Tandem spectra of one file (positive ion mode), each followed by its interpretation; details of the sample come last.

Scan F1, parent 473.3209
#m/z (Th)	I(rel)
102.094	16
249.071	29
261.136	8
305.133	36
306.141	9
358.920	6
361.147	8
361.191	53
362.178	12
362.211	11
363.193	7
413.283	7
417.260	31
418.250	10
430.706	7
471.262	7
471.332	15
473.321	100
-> Ion formula probably C29H46O3P+. A better scan would help confirm this. RT 561 s.

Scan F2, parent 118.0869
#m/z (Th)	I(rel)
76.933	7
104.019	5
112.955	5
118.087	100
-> Ion formula probably C5H12NO2+. RT 562 s.

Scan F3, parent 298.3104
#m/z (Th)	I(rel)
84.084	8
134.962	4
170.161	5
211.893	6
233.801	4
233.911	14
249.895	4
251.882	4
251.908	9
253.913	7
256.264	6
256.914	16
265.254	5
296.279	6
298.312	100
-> Ion formula probably C19H40NO+. RT 572 s.

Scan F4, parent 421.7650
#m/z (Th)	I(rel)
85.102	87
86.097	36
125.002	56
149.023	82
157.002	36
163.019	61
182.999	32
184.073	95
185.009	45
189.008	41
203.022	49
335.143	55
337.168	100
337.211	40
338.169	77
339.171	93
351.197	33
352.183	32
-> Unknown. RT 590 s.

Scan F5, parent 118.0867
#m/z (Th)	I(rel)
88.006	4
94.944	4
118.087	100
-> Ion formula probably C5H12NO2+. A better scan would help confirm this. RT 593 s.

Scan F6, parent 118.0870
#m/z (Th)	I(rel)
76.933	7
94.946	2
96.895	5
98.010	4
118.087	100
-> Ion formula probably C5H12NO2+. RT 594 s.

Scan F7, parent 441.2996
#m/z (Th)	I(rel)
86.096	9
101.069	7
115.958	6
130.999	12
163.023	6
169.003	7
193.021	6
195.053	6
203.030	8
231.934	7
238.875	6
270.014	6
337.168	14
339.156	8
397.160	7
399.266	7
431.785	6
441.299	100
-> Not annotated. RT 598 s.

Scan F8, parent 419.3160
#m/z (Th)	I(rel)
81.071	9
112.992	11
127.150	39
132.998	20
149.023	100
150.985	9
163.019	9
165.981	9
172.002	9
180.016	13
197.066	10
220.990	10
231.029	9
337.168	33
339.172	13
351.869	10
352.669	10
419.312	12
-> C26H43O4+; most likely C26H42O4 as [M+H]+. No structure assigned. RT 600 s.

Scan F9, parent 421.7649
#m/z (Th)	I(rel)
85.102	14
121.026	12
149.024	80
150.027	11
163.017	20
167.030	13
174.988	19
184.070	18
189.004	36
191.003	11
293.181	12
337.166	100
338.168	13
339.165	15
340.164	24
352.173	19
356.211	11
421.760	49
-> No confident match or formula. RT 602 s.

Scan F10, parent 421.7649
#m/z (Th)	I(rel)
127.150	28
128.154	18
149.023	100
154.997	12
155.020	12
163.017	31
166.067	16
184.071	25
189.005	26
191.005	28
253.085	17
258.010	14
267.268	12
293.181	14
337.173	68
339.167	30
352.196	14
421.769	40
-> Unknown. RT 603 s.

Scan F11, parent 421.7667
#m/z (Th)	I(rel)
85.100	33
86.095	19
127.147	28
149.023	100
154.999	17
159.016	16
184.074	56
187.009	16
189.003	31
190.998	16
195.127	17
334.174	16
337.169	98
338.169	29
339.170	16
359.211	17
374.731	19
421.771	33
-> Unknown. RT 604 s.

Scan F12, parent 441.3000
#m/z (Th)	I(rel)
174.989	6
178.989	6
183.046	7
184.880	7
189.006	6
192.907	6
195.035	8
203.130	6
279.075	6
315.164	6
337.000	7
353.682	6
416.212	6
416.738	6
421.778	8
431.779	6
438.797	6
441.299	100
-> Ion formula probably C26H42NaO4+. This ion alone may not settle the call. RT 605 s.

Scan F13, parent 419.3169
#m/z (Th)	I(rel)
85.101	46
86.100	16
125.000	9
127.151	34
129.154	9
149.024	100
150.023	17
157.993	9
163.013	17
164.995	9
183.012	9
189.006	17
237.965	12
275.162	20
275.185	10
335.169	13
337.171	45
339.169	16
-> The ion is C26H43O4+. Some main peaks are unassigned, so the spectrum may be mixed. RT 608 s.

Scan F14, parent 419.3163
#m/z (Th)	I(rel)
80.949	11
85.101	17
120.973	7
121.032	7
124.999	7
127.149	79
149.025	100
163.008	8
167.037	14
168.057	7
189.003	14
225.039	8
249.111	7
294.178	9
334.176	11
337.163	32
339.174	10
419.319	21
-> C26H43O4+; most likely C26H42O4 as [M+H]+. No structure assigned. Class: Benzene and substituted derivatives. (p = 0.72). RT 613 s.
Candidates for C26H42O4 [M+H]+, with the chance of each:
Diisononyl phthalate, CC(C)CCCCCCOC(=O)c1ccccc1C(=O)OCCCCCCC(C)C, p=10%
Di(2,6-dimethyl-4-heptyl) phthalate, CC(C)CC(CC(C)C)OC(=O)c1ccccc1C(=O)OC(CC(C)C)CC(C)C, p=10%
Bis(3,5,5-trimethylhexyl) phthalate, CC(CCOC(=O)c1ccccc1C(=O)OCCC(C)CC(C)(C)C)CC(C)(C)C, p=4%
Octyl decyl phthalate, CCCCCCCCCCOC(=O)c1ccccc1C(=O)OCCCCCCCC, p=3%
not listed, p=73%
Peak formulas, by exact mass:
419.319: C26H43O4+ (precursor)
249.111: C14H17O4+
149.025: C8H5O3+
127.149: C9H19+
85.101: C6H13+

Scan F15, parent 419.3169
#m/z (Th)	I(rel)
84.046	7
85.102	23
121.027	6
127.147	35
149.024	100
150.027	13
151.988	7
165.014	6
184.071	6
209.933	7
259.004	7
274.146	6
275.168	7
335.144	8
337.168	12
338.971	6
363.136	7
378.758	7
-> C26H43O4+; most likely C26H42O4 as [M+H]+. No structure assigned. Class: Benzene and substituted derivatives. (p = 0.78). RT 613 s.
Candidates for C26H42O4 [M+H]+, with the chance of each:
Diisononyl phthalate, CC(C)CCCCCCOC(=O)c1ccccc1C(=O)OCCCCCCC(C)C, p=10%
Dinonyl phthalate, CCCCCCCCCOC(=O)c1ccccc1C(=O)OCCCCCCCCC, p=4%
Octyl decyl phthalate, CCCCCCCCCCOC(=O)c1ccccc1C(=O)OCCCCCCCC, p=4%
not listed, p=82%
Peak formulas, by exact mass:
149.024: C8H5O3+
127.147: C9H19+
121.027: C7H5O2+
85.102: C6H13+

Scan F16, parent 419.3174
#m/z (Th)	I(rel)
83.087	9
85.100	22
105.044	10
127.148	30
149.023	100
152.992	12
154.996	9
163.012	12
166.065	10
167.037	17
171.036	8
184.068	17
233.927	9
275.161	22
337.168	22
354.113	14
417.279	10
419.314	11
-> Ion formula probably C26H43O4+. RT 616 s.

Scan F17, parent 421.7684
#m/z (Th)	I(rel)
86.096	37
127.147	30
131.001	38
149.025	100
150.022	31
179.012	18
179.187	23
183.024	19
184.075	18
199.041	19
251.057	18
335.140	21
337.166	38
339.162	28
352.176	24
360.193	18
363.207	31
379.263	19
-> Unassigned. RT 625 s.

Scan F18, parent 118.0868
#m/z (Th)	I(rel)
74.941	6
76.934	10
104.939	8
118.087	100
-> Ion formula probably C5H12NO2+. RT 629 s.

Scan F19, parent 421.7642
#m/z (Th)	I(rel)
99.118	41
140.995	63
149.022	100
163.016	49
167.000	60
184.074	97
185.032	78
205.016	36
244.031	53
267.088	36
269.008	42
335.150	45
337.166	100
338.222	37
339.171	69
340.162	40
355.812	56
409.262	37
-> Unknown. RT 635 s.

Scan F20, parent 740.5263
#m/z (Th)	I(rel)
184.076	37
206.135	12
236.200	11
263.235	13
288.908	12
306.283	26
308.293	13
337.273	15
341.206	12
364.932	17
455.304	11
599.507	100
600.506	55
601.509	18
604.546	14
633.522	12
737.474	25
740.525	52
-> Ion formula probably C41H75NO8P+. Class: Glycerophospholipids. (p = 0.83). RT 637 s.
Peak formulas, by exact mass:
740.525: C41H75NO8P+ (precursor)
599.507: C39H67O4+
337.273: C21H37O3+
308.293: C20H38NO+
236.200: C15H26NO+
184.076: C12H10NO+

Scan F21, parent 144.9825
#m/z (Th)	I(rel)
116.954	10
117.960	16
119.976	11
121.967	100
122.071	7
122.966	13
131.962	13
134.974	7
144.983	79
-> Ion formula probably C5H2N2NaS+. A better scan would help confirm this. Some main peaks are unassigned, so the spectrum may be mixed. RT 673 s.

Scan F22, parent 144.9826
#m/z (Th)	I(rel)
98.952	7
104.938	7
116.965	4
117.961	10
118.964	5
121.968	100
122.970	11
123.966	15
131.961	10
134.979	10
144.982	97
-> Likely inorganic or metal-containing ion. (p = 0.80). RT 675 s.

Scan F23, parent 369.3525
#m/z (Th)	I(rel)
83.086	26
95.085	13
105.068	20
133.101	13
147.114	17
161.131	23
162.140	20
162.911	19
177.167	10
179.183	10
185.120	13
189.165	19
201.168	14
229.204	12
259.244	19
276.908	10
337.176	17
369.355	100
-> Unknown. RT 681 s.

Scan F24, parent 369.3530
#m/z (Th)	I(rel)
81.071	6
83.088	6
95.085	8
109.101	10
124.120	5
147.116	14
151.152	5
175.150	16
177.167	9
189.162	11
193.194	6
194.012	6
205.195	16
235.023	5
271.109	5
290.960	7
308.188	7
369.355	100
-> Ion formula probably C27H45+. RT 682 s.

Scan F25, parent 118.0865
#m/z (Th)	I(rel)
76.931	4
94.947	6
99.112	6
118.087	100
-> The ion is C5H12NO2+. RT 695 s.

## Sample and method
Organism: Mus musculus
MS platform: Bruker impact HD (Q-TOF)
Preparation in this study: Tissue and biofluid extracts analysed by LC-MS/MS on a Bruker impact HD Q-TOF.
Treatment: poly(I:C) (maternal immune stimulation)
Material: serum
Time: embryonic day 17.5
Data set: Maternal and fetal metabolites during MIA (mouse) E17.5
